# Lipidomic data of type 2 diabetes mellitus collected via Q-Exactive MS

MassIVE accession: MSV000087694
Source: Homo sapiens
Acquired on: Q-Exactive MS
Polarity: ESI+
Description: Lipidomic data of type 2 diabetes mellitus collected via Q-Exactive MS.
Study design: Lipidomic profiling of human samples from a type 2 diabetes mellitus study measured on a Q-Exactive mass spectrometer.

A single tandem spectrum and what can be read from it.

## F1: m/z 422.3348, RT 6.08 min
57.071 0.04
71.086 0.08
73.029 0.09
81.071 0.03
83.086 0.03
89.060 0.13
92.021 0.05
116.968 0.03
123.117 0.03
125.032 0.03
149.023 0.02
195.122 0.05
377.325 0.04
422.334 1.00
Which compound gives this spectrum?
By mass alone: 123.117 C9H15+, 89.060 C4H9O2+, 83.086 C6H11+, 73.029 C3H5O2+, 71.086 C5H11+. No formula scored well. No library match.
